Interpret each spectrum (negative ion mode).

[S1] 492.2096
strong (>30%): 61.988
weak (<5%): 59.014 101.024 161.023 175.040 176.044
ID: No confident formula. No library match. Energy setting: 27.5.

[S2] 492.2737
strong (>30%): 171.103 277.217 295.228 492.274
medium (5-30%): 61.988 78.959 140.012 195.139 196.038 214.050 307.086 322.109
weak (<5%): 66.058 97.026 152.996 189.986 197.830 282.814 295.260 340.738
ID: By mass alone: 171.103 C9H15O3-. No confident formula. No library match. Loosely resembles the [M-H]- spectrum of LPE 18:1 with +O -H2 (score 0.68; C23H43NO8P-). Energy setting: 27.5.

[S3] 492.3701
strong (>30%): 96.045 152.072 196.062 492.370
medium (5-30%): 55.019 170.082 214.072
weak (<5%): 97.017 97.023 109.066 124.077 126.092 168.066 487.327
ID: Likely formula C29H51NO5 ([M-H]-, ion C29H50NO5-). Energy setting: 27.5.
Fragment ions: 55.019 C3H3O-; 96.045 C5H6NO-; 152.072 C8H10NO2-; 170.082 C8H12NO3-; 196.062 C9H10NO4-; 214.072 C9H12NO5-; 492.370 precursor

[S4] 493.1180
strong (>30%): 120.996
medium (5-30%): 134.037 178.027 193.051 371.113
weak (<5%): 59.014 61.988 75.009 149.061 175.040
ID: Candidate ion formulas, none certain: C23H25O10S- 0.43. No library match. Energy setting: 27.5.

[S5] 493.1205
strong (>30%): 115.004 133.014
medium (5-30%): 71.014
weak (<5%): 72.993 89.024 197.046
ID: Candidate ion formulas, none certain: C19H25O15- 0.83; C20H29O10S2- 0.14. Under C19H25O15-: fragments: 133.014 C4H5O5-, 115.004 C4H3O4-, 71.014 C3H3O2-. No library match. Energy setting: 27.5.

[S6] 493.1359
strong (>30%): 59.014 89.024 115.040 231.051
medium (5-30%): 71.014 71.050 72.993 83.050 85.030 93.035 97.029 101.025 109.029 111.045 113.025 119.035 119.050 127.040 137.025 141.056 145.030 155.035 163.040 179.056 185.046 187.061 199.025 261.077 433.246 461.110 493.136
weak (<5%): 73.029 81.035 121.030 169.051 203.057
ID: Tentative composition C23H25O12-. Energy setting: 27.5.
Fragment ions: 59.014 C2H3O2-; 71.014 C3H3O2-; 71.050 C4H7O-; 72.993 C2HO3-; 83.050 C5H7O-; 85.030 C4H5O2-; 89.024 C3H5O3-; 93.035 C6H5O-; 97.029 C5H5O2-; 101.025 C4H5O3-; 109.029 C6H5O2-; 111.045 C6H7O2-; 113.025 C5H5O3-; 115.040 C5H7O3-; 119.035 C4H7O4-; 119.050 C8H7O-; 127.040 C6H7O3-; 137.025 C7H5O3-; 141.056 C7H9O3-; 145.030 C9H5O2-; 155.035 C7H7O4-; 163.040 C9H7O3-; 179.056 C6H11O6-; 185.046 C8H9O5-; 187.061 C8H11O5-; 199.025 C8H7O6-; 231.051 C9H11O7-; 261.077 C14H13O5-; 461.110 C22H21O11- (CH4O lost); 493.136 precursor

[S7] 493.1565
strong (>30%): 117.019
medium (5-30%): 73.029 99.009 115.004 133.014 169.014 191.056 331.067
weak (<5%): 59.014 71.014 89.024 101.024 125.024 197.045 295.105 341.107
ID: Candidate ion formulas, none certain: C20H29O14- 0.89. Under C20H29O14-: peaks explained: 331.067 C13H15O10-, 191.056 C7H11O6-, 169.014 C7H5O5-, 133.014 C4H5O5-, 117.019 C4H5O4-, 115.004 C4H3O4-, 99.009 C4H3O3-, 73.029 C3H5O2-. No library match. Energy setting: 27.5.

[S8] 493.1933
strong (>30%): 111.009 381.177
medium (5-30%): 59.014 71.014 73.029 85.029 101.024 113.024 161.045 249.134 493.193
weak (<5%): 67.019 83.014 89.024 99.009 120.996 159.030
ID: Tentative composition C21H33O13-. Energy setting: 27.5.
Fragment ions: 59.014 C2H3O2-; 67.019 C4H3O-; 71.014 C3H3O2-; 73.029 C3H5O2-; 85.029 C4H5O2-; 101.024 C4H5O3-; 111.009 C5H3O3-; 113.024 C5H5O3-; 161.045 C6H9O5-; 249.134 C11H21O6-; 381.177 C16H29O10-; 493.193 precursor

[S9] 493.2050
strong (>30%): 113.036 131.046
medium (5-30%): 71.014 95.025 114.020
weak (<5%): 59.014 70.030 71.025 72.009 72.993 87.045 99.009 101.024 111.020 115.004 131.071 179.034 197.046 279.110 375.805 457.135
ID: Tentative composition C21H29N6O8-. Energy setting: 27.5.
Chance of each structure for C21H30N6O8 [M-H]-: CC(O)C(NC(=O)C(Cc1ccccc1)NC(=O)C(N)CC(N)=O)C(=O)NC(CC(N)=O)C(=O)O (in silico), p=0.10; none of these, p=0.90
Fragment ions: 59.014 C2H3O2-; 71.014 C3H3O2-; 95.025 C4H3N2O-; 113.036 C4H5N2O2-; 114.020 C4H4NO3-; 131.046 C4H7N2O3-; 131.071 C6H11O3-

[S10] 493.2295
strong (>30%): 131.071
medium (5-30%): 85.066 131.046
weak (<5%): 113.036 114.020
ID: By mass alone: 131.071 C6H11O3-, 85.066 C5H9O-. Candidate ion formulas, none certain: C23H33N4O8- 0.10. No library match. Energy setting: 27.5.

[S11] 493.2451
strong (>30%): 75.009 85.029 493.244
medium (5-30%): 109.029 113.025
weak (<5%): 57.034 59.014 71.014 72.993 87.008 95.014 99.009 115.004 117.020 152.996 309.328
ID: Likely formula C26H38O9 ([M-H]-, ion C26H37O9-). Energy setting: 27.5.
Chance of each structure for C26H38O9 [M-H]-: Virescenoside Z8, C=CC1(C)C=C2C=CC3C(C)(CC(O)C(O)C3(C)COC3OC(C(=O)O)C(O)C(O)C3O)C2CC1, p=0.14; none of these, p=0.86
Fragment ions: 57.034 C3H5O-; 59.014 C2H3O2-; 71.014 C3H3O2-; 72.993 C2HO3-; 75.009 C2H3O3-; 85.029 C4H5O2-; 95.014 C5H3O2-; 99.009 C4H3O3-; 109.029 C6H5O2-; 113.025 C5H5O3-; 493.244 precursor

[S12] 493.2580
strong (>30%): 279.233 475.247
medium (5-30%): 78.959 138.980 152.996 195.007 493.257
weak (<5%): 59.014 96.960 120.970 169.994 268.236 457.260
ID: Likely formula C23H43O9P ([M-H]-, ion C23H42O9P-). Energy setting: 27.5.
Chance of each structure for C23H43O9P [M-H]-: CCCCCC=CCC=CCCCCCCCC(=O)OCC(O)COP(=O)(O)OCC(O)O (in silico), p=0.14; CCCCCC=CCC=CCCCCCCCC(=O)OC(C(O)CO)C(O)COP(=O)(O)O (in silico), p=0.04; none of these, p=0.82
Fragment ions: 78.959 O3P-; 138.980 C2H4O5P-; 152.996 C3H6O5P-; 195.007 C5H8O6P-; 279.233 C18H31O2-; 475.247 C23H40O8P- (H2O lost); 493.257 precursor

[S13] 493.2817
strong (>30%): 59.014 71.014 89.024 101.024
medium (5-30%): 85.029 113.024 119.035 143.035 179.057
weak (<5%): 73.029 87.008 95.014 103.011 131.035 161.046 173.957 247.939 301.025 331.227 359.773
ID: Candidate ion formulas, none certain: C27H41O8- 0.66. If right, neutral C27H42O8, [M-H]-. Under C27H41O8-: peaks explained: 179.057 C6H11O6-, 143.035 C6H7O4-, 119.035 C4H7O4-, 113.024 C5H5O3-, 101.024 C4H5O3-, 89.024 C3H5O3-, 85.029 C4H5O2-, 71.014 C3H3O2-, 59.014 C2H3O2-. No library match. Energy setting: 27.5.

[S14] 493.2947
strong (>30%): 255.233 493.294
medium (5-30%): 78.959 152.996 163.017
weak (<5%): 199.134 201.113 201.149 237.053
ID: Probably PA 21:0, C24H47O8P, as [M-H]-. Energy setting: 27.5.
Fragment ions: 78.959 O3P-; 152.996 C3H6O5P-; 163.017 C5H8O4P-; 255.233 C16H31O2-; 493.294 precursor

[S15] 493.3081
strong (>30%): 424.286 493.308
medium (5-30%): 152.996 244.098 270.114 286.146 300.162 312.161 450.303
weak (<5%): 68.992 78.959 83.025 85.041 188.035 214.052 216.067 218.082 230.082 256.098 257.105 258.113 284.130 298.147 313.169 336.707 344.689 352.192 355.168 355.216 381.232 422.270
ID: Losses from the precursor: HNCO to 450.303. By mass alone: 85.041 C3H5N2O-, 83.025 C3H3N2O-. Candidate ion formulas, none certain: C30H41N2O4- 0.18. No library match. Energy setting: 27.5.

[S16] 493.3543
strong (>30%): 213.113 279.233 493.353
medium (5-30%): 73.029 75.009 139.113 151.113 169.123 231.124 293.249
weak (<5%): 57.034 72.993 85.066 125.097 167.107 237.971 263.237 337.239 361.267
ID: Tentative composition C29H49O6-. Energy setting: 27.5.
Fragment ions: 73.029 C3H5O2-; 75.009 C2H3O3-; 139.113 C9H15O-; 151.113 C10H15O-; 169.123 C10H17O2-; 213.113 C11H17O4-; 231.124 C11H19O5-; 279.233 C18H31O2-; 293.249 C19H33O2-; 337.239 C20H33O4-; 493.353 precursor

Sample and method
Study organism: Coptis chinensis
MS platform: Q Exactive
Title: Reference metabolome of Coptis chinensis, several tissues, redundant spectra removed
